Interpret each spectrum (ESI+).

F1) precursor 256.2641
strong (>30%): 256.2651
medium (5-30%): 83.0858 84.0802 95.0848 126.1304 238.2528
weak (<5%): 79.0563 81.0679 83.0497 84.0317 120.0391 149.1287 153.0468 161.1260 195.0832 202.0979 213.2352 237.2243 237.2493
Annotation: Mass differences fit H2O to 238.2528. Candidate ion formulas, none certain: C16H34NO+ (score 0.84, explains 36%). The first would be C16H33NO as [M+H]+. If C16H34NO+: fragments: 238.2528 C16H32N+, 95.0848 C7H11+, 84.0802 C5H10N+, 83.0858 C6H11+, 83.0497 C5H7O+. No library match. RT 4.3 min.

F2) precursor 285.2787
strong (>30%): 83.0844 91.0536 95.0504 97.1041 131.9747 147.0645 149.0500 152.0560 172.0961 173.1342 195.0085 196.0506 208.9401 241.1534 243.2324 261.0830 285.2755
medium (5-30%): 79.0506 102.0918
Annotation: Tentative composition C18H37O2+. A better scan would help confirm this. Much of the strong signal is not assigned to this ion. RT 4.4 min.

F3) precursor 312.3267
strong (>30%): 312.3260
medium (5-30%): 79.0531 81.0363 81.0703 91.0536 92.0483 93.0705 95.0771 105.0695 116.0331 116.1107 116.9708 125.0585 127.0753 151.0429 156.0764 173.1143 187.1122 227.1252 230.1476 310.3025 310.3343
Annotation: Tentative composition C20H42NO+. A better scan would help confirm this. RT 4.4 min.

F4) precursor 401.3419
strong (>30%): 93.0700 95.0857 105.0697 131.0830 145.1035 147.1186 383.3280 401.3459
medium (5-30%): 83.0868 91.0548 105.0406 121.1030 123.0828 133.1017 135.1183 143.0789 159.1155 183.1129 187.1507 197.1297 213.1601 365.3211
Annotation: Mass differences fit 2 H2O to 365.3211. Candidate ion formulas, none certain: C27H45O2+ (score 0.90, explains 44%). If C27H45O2+: peaks explained: 383.3280 C27H43O+, 365.3211 C27H41+, 159.1155 C12H15+, 133.1017 C10H13+, 105.0697 C8H9+, 95.0857 C7H11+, 93.0700 C7H9+, 91.0548 C7H7+. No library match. RT 4.5 min.

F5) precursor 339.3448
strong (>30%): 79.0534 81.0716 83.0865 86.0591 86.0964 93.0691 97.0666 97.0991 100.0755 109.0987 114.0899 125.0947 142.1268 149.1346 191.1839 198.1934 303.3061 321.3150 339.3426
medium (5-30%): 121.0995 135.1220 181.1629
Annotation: Tentative composition C22H44NO+. What was isolated is the M+1 isotope of that ion. RT 4.5 min.

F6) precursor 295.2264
strong (>30%): 79.0537 [C6H7+] 81.0334 [C5H5O+] 81.0696 [C6H9+] 91.0537 [C7H7+] 93.0702 [C7H9+] 95.0493 [C6H7O+] 95.0864
medium (5-30%): 77.0372 83.0490 [C5H7O+] 97.0640 [C6H9O+] 107.0864 109.0976 119.0864 121.1013 [C9H13+] 147.1133 151.1088 153.1304 169.1226 [C10H17O2+] 183.1363 263.2310 277.2175 293.2118
Annotation: Composition C18H31O3+; not identified further. Class: Fatty Acyls. A better scan would help confirm this. Confidence 0.98. RT 4.5 min.

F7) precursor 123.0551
strong (>30%): 80.0492 [C5H6N+ (loss of HNCO)] 123.0551 [C6H7N2O+ (precursor)]
medium (5-30%): 78.0346 [C5H4N+ (loss of CH3NO)] 83.0585 96.0444 [C5H6NO+ (loss of HCN)] 106.0298
Annotation: Likely Nicotinamide, NC(=O)c1cccnc1 (C6H6N2O, [M+H]+). Class: Pyridines and derivatives. Confidence 0.90. RT 4.6 min.
Candidates for C6H6N2O [M+H]+, with the chance of each: Nicotinamide, NC(=O)c1cccnc1 (0.90); not listed (0.10)

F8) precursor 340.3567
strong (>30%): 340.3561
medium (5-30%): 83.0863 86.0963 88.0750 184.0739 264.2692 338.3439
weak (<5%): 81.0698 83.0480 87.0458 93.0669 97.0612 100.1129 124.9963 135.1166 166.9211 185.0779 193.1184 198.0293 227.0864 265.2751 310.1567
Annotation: Fragments with one fitting formula: 135.1166 C10H15+, 88.0750 C4H10NO+, 86.0963 C5H12N+, 83.0863 C6H11+, 81.0698 C6H9+. No confident formula. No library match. RT 4.6 min.

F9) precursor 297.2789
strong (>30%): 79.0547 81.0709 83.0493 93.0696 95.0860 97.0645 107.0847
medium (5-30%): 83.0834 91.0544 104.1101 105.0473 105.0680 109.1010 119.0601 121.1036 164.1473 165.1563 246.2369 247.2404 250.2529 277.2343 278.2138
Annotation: Composition C19H37O2+; not identified further. RT 4.6 min.

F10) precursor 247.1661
strong (>30%): 124.0874 [C6H10N3+]
medium (5-30%): 81.0301 83.0605 [C4H7N2+] 84.0063 85.0304 114.0641 125.0885 148.0856 [C8H10N3+ (loss of C4H9N3)] 165.1152
weak (<5%): 119.0862 133.9710 166.1182 171.0444 206.1391 [C10H16N5+ (loss of C2H3N)]
Annotation: Composition C12H19N6+; not identified further. A better scan would help confirm this. Confidence 0.97. RT 4.8 min.

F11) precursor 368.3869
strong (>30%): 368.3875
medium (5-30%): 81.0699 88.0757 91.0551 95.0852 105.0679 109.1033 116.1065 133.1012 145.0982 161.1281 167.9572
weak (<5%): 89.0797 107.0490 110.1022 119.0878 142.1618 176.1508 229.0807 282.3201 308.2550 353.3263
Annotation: Tentative composition C24H50NO+. A better scan would help confirm this. RT 4.8 min.

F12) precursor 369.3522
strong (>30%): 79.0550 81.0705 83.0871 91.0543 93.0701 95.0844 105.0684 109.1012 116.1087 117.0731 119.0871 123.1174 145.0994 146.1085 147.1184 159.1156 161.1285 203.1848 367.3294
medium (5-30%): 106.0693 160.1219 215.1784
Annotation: Composition C27H45+; not identified further. RT 4.9 min.

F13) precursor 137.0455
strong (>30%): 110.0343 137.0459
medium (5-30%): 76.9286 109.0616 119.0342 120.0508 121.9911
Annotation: [M+H]+ of C5H4N4O; best candidate, uncertain: Allopurinol, Oc1ncnc2n[nH]cc12. RT 5.0 min.

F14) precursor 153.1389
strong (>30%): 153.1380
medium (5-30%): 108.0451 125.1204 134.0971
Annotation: Tentative composition C9H17N2+. RT 5.0 min.

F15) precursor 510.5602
strong (>30%): 510.5604 [C34H72NO+ (precursor)]
medium (5-30%): 254.2844 [C17H36N+] 258.2792 [C16H36NO+] 282.3176 492.5478 [C34H70N+ (loss of H2O)]
weak (<5%): 83.0850 [C6H11+] 85.0996 86.1012 95.0842 98.9837 142.9984 148.0935 173.0031 179.1067 240.2671 [C16H34N+] 268.2988 [C18H38N+] 286.3136 324.3584 339.2829 493.5662 508.5462 508.5871
Annotation: Tentative composition C34H72NO+. Confidence 0.83. RT 5.1 min.
Candidates for C34H71NO [M+H]+, with the chance of each: 1-(octadecylamino)hexadecan-2-ol, CCCCCCCCCCCCCCCCCCNCC(O)CCCCCCCCCCCCCC (0.21); 1-(hexadecylamino)octadecan-2-ol, CCCCCCCCCCCCCCCCNCC(O)CCCCCCCCCCCCCCCC (0.16); N-hexadecyl-N-octadecylhydroxylamine, CCCCCCCCCCCCCCCCCCN(O)CCCCCCCCCCCCCCCC (0.15); 1-(octadecan-2-ylamino)hexadecan-2-ol, CCCCCCCCCCCCCCCCC(C)NCC(O)CCCCCCCCCCCCCC (0.03); not listed (0.45)

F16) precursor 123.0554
strong (>30%): 80.0498 [C5H6N+ (loss of HNCO)] 123.0554 [C6H7N2O+ (precursor)]
medium (5-30%): 78.0337 [C5H4N+ (loss of CH3NO)] 96.0444 [C5H6NO+ (loss of HCN)]
weak (<5%): 81.0540 83.0606 106.0263 107.0310
Annotation: Likely Nicotinamide, NC(=O)c1cccnc1 (C6H6N2O, [M+H]+). Class: Pyridines and derivatives. Confidence 0.89. RT 5.2 min.
Candidates for C6H6N2O [M+H]+, with the chance of each: Nicotinamide, NC(=O)c1cccnc1 (0.89); not listed (0.11)

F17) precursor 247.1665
strong (>30%): 124.0870 [C6H10N3+]
medium (5-30%): 83.0586 105.0744 107.0625 125.0958 128.0667 148.0862 [C8H10N3+ (loss of C4H9N3)] 158.9245 165.1144 171.0486 188.1428 206.1972
weak (<5%): 106.8643 136.0611 [C5H6N5+] 158.8313 158.8493 189.1156
Annotation: Composition C12H19N6+; not identified further. A better scan would help confirm this. Confidence 0.97. RT 5.3 min.

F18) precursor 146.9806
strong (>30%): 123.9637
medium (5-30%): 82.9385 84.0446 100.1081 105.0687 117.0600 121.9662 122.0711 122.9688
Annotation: Likely inorganic or metal-containing ion. Confidence 0.80. RT 5.4 min.

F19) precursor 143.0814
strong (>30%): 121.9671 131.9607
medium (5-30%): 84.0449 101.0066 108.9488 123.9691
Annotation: Tentative composition C6H11N2O2+. Much of the strong signal is not assigned to this ion. RT 5.4 min.

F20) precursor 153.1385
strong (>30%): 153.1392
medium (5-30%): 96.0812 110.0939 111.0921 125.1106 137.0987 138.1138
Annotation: Composition C9H17N2+; not identified further. A better scan would help confirm this. RT 5.5 min.

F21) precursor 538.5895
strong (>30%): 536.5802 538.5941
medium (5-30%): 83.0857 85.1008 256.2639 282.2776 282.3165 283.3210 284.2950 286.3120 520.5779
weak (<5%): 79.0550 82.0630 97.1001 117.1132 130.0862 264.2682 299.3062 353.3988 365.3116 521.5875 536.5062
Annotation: Tentative composition C36H76NO+. A better scan would help confirm this. RT 5.6 min.

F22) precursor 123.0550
strong (>30%): 80.0492 [C5H6N+ (loss of HNCO)] 123.0550 [C6H7N2O+ (precursor)]
medium (5-30%): 78.0331 [C5H4N+ (loss of CH3NO)] 83.0608 96.0441 [C5H6NO+ (loss of HCN)] 106.0301
weak (<5%): 105.0464 107.0559
Annotation: Likely Nicotinamide, NC(=O)c1cccnc1 (C6H6N2O, [M+H]+). Class: Pyridines and derivatives. Confidence 0.89. RT 5.7 min.
Candidates for C6H6N2O [M+H]+, with the chance of each: Nicotinamide, NC(=O)c1cccnc1 (0.89); not listed (0.11)

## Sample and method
Source: Mus musculus
Mass spectrometer: maXis
Material: heart tissue
Health: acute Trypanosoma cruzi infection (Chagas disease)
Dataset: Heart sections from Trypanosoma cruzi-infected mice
